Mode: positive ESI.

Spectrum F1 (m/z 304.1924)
- +, 0-5%: 287.1035 245.1289 260.1666 [C16H22NO2+] 259.1058 286.1803 [C18H24NO2+] 185.0976 [C13H13O+] 259.1439 286.1473 88.0768 81.0711 [C6H9+] 244.0979 145.1021 [C11H13+] 288.1252 285.1243 171.0814 [C12H11O+]
- ++, 5-20%: 287.1402 273.1244
- ++++, 50-100%: 304.1926 [precursor]
Annotation: Composition C18H26NO3+; not identified further. Confidence 0.97. Elutes at 3.9 min.

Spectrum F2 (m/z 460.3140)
- ++, 5-20%: 443.1399 150.1287 [C10H16N+] 95.0503 [C6H7O+] 83.0503 [C5H7O+] 442.1619 415.1511 283.1762 [C12H27O7+] 119.0865 [C9H11+] 87.0450 [C4H7O2+] 111.0450 [C6H7O2+] 85.0294 [C4H5O2+] 72.0820 99.0448 [C5H7O2+]
- +++, 20-50%: 415.2549 [C18H39O10+] 177.1131 [C8H17O4+] 86.0976
- ++++, 50-100%: 89.0608 [C4H9O2+] 133.0866
Annotation: Tentative composition C20H46NO10+. This scan alone may not settle the call. Confidence 0.84. Elutes at 3.9 min.

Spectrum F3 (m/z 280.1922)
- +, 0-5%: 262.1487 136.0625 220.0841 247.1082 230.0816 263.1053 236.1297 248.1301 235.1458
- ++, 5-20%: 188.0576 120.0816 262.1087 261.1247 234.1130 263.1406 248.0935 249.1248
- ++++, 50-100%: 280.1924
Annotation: Tentative composition C16H26NO3+. This scan alone may not settle the call. Elutes at 3.9 min.

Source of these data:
Source given for the study: environmental samples
This injection: extract: PPL solid-phase extraction; method: laboratory 12; material: algae extract 45% in marine DOM
Project: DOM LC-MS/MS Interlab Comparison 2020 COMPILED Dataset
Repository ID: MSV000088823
